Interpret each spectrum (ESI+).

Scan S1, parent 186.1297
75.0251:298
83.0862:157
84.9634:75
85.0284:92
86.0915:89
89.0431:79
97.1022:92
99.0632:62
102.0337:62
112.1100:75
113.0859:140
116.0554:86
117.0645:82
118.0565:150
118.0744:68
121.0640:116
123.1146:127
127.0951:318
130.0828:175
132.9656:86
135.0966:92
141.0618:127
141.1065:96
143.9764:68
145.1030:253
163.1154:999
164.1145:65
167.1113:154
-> Unassigned. tR 3.1 min.

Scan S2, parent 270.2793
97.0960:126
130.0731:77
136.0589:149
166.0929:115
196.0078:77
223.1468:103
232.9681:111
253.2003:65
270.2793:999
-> Tentative composition C17H36NO+. This scan alone may not settle the call. tR 6.4 min.

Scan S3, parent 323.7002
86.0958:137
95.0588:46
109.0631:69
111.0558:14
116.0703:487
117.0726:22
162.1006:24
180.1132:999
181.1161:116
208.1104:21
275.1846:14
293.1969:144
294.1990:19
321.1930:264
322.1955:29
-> Low-mass fragments fit 116.0703 C5H10NO2+, 86.0958 C5H12N+. tR 2.7 min.

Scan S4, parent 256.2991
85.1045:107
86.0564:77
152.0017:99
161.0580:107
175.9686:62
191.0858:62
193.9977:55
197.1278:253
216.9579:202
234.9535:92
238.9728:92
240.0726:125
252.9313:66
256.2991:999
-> Tentative composition C17H38N+. This scan alone may not settle the call. tR 4.7 min.

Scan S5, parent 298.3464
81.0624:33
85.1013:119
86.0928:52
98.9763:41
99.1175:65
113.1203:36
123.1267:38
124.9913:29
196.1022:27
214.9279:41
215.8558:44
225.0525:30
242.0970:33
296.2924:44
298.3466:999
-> Composition C20H44N+; not identified further. tR 5.5 min.

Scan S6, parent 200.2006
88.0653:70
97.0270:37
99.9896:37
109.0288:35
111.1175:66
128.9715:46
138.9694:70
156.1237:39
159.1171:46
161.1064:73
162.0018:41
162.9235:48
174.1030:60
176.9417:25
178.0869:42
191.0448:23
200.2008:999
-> Tentative composition C12H26NO+. tR 4.4 min.

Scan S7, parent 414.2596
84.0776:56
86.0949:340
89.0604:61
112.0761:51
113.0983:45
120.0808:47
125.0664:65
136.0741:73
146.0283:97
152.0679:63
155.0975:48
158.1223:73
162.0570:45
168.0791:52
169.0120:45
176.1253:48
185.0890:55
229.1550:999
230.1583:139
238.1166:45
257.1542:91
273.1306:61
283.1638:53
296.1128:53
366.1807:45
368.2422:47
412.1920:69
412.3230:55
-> Ion C20H36N3O6+, likely [M+H]+ of C20H35N3O6; structure open. tR 2.9 min.
Ranked candidates for C20H35N3O6 [M+H]+: CCC(C)C(NC(=O)C(C)O)C(=O)N1CCCC1C(=O)NC(CC(C)C)C(=O)O (in silico) 0.09; CCC(C)C(NC(=O)C1CCCN1C(=O)C(CC(C)C)NC(=O)C(C)O)C(=O)O (in silico) 0.03; other 0.88
Assigned peaks: m/z 86.0949 C5H12N+; m/z 89.0604 C4H9O2+; m/z 112.0761 C6H10NO+; m/z 136.0741 C8H10NO+; m/z 168.0791 C12H10N+; m/z 169.0120 C7H5O5+; m/z 229.1550 C11H21N2O3+; m/z 238.1166 C11H16N3O3+; m/z 257.1542 C17H21O2+; m/z 283.1638 C14H23N2O4+

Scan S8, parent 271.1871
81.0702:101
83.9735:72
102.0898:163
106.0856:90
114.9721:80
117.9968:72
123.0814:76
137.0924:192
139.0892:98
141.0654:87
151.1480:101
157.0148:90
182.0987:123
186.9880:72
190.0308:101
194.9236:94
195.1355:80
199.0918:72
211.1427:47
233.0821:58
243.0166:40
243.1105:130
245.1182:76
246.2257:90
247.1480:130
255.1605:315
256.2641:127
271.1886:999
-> Low-mass fragments fit 106.0856 C4H12NO2+. tR 3.4 min.

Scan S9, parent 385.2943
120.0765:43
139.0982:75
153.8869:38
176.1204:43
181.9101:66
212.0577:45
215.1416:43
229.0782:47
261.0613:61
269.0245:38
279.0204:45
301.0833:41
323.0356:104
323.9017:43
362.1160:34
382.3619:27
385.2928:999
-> Tentative composition C22H41O5+. This scan alone may not settle the call. tR 5.4 min.

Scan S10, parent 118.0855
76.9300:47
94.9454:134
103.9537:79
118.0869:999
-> Tentative composition C5H12NO2+. This scan alone may not settle the call. tR 8.3 min.

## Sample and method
Organism listed for the study: Homo sapiens
MS platform: maXis
Study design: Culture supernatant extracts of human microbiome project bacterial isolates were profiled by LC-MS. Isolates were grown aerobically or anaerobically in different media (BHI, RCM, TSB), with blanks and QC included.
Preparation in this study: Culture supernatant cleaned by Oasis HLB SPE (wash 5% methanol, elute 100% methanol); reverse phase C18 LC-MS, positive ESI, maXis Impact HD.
Run details: setting: aerobic; method: C18 reverse phase, positive ESI, maXis Impact HD; material: culture supernatant; extract: SPE, 100% methanol elution; medium: reinforced clostridial medium; strain: Staphylococcus epidermidis W23144
Study: HMP cultures full set
